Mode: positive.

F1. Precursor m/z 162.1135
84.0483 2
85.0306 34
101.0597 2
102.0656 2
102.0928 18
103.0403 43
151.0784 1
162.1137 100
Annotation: Neutral losses: C3H9N to 103.0403, C2H4O2 to 102.0928. The ion is C7H16NO3+. This scan alone may not settle the call. Confidence 0.97. Eluted at 18 s.

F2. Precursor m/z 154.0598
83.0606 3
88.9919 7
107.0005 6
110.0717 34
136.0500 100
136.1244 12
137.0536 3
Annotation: Neutral losses: H2O to 136.0500. Ion formula probably C4H9N3NaO2+. Confidence 0.84. Eluted at 18 s.
Structure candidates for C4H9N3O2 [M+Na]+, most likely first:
  Creatine, CN(CC(=O)O)C(=N)N, p=0.38
  triazinane-4-carboxylic acid, O=C(O)C1CCNNN1, p=0.03
  other, p=0.59

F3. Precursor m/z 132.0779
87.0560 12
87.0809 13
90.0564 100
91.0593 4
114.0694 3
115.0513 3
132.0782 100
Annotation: Neutral losses: CH3NO to 87.0560. Likely Creatine, CN(CC(=O)O)C(=N)N (C4H9N3O2, [M+H]+). This scan alone may not settle the call. Confidence 0.77. Eluted at 19 s.
Structure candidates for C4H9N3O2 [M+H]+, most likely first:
  Creatine, CN(CC(=O)O)C(=N)N, p=0.77
  other, p=0.23

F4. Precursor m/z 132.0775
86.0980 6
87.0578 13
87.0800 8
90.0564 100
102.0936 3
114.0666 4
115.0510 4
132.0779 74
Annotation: Peaks explained: 114.0666 C4H8N3O+, 90.0564 C3H8NO2+. Likely Creatine, CN(CC(=O)O)C(=N)N (C4H9N3O2, [M+H]+). Likely class: Carboxylic acids and derivatives. Confidence 0.86. Eluted at 20 s.
Structure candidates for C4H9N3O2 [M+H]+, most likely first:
  Creatine, CN(CC(=O)O)C(=N)N, p=0.86
  other, p=0.14

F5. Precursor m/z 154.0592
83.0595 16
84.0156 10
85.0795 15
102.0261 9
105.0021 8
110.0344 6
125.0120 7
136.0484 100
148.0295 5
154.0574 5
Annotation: Neutral losses: H2O to 136.0484. Ion formula probably C4H9N3NaO2+. This scan alone may not settle the call. Confidence 0.82. Eluted at 20 s.
Structure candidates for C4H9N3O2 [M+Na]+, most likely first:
  Creatine, CN(CC(=O)O)C(=N)N, p=0.28
  other, p=0.72

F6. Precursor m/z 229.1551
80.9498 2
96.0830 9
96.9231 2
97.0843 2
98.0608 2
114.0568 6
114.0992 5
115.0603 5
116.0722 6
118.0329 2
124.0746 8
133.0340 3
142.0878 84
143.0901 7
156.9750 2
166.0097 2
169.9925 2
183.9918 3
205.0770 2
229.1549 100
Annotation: By mass alone: 116.0722 C5H10NO2+, 114.0568 C5H8NO2+. Formula candidates: C11H21N2O3+ (41% of fragment height). Eluted at 21 s.

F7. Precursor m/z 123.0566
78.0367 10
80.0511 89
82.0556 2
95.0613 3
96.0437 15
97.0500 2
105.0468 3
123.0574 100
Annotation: Neutral losses: HNCO to 80.0511. Formula candidates: C6H7N2O+ (55% of fragment height). If right, neutral C6H6N2O, [M+H]+. Assuming C6H7N2O+: peaks explained: 96.0437 C5H6NO+, 80.0511 C5H6N+. Eluted at 21 s.

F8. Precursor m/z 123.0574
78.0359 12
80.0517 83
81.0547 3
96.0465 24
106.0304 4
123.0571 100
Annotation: Neutral losses: HCN to 96.0465, HNCO to 80.0517, CH3NO to 78.0359. Eluted at 22 s.

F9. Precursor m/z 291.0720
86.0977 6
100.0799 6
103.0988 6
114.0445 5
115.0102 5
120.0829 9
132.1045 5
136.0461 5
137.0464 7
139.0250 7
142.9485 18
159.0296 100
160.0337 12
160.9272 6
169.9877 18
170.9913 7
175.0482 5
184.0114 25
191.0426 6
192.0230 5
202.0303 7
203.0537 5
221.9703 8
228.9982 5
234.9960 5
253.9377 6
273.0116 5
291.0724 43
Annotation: Neutral losses: C5H8O4 to 159.0296. Tentatively Inosine, O=c1nc[nH]c2c1ncn2C1OC(CO)C(O)C1O (C10H12N4O5, [M+Na]+). Likely class: Purine nucleosides. This scan alone may not settle the call. Confidence 0.69. Eluted at 23 s.
Structure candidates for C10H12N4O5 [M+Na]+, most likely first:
  Inosine, O=c1nc[nH]c2c1ncn2C1OC(CO)C(O)C1O, p=0.69
  Allopurinol riboside, OCC1OC(n2ncc3c(O)ncnc32)C(O)C1O, p=0.04
  other, p=0.27

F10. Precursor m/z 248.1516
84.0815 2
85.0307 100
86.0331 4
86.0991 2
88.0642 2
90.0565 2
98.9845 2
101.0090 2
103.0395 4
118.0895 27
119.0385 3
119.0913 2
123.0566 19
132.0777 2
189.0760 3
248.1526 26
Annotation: The ion is C11H22NO5+. This scan alone may not settle the call. Some main peaks are unassigned, so the spectrum may be mixed. Eluted at 23 s.

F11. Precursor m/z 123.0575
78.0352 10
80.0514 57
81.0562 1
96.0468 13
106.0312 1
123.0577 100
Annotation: Neutral losses: HCN to 96.0468, HNCO to 80.0514, CH3NO to 78.0352. By mass alone: 80.0514 C5H6N+. Eluted at 23 s.

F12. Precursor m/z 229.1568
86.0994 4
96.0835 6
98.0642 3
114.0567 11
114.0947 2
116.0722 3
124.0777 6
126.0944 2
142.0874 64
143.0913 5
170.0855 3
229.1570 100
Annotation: By mass alone: 124.0777 C7H10NO+, 114.0567 C5H8NO2+. Formula candidates: C11H21N2O3+ (49% of fragment height). Eluted at 23 s.

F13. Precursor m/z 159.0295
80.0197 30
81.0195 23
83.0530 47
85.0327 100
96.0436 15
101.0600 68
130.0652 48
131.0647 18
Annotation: Ion formula probably C6H7O5+. The call may need more than this one scan. Some main peaks are unassigned, so the spectrum may be mixed. Eluted at 25 s.

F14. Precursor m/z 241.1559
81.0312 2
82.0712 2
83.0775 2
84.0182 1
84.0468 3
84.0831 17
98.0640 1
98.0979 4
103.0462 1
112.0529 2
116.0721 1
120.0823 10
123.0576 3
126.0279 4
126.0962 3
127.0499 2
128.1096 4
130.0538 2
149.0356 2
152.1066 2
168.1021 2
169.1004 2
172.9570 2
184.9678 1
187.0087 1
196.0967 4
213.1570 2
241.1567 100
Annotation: Neutral losses: C2H7N to 196.0967. Ion formula probably C12H21N2O3+. This scan alone may not settle the call. Eluted at 26 s.

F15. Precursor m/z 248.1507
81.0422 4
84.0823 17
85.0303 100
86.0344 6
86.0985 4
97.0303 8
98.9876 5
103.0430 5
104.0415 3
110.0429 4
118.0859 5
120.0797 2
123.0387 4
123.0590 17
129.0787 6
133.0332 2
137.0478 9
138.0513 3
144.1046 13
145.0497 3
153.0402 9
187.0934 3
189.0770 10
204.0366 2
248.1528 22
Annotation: Assigned ions: 85.0303 C4H5O2+, 84.0823 C5H10N+. A weak lead: CAR 4:0;O, C11H21NO5, [M+H]+. Confidence 0.67. Eluted at 27 s.

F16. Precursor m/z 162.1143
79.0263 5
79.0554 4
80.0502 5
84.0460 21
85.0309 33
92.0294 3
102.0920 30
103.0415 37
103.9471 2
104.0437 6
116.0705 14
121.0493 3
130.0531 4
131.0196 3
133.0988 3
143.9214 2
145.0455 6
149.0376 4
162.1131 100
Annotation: Neutral losses: C3H9N to 103.0415, C2H4O2 to 102.0920. The ion is C7H16NO3+. This scan alone may not settle the call. Eluted at 28 s.

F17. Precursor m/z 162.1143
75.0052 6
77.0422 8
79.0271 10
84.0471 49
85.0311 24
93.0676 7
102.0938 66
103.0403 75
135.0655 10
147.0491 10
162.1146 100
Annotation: Neutral losses: C3H9N to 103.0403, C2H4O2 to 102.0938. The ion is C7H16NO3+. This scan alone may not settle the call. Eluted at 29 s.

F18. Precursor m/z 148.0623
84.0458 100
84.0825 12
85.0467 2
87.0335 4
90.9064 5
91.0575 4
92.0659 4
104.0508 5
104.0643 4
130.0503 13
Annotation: Neutral losses: H2O to 130.0503, CH2O2 + H2O to 84.0458. Fragments: 130.0503 C5H8NO3+, 84.0458 C4H6NO+. Tentatively glutamic acid, NC(CCC(=O)O)C(=O)O (C5H9NO4, [M+H]+). Likely class: Carboxylic acids and derivatives. Confidence 0.66. Eluted at 29 s.
Structure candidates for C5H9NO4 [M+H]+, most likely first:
  glutamic acid, NC(CCC(=O)O)C(=O)O, p=0.66
  4-amino-4-(dioxiran-3-yl)butanoic acid, NC(CCC(=O)O)C1OO1, p=0.03
  other, p=0.31

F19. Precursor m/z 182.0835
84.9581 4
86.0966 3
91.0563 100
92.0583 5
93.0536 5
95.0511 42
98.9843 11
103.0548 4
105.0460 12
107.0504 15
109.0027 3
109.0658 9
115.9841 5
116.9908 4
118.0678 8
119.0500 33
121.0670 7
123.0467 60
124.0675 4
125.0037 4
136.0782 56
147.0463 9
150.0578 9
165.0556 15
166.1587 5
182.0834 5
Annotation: Neutral losses: NH3 to 165.0556, CH2O2 to 136.0782, C2H5NO2 to 107.0504. The ion is C9H12NO3+. This scan alone may not settle the call. Some main peaks are unassigned, so the spectrum may be mixed. Eluted at 29 s.

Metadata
Organism: Mus musculus
Mass spectrometer: maXis
Material: heart tissue
Health: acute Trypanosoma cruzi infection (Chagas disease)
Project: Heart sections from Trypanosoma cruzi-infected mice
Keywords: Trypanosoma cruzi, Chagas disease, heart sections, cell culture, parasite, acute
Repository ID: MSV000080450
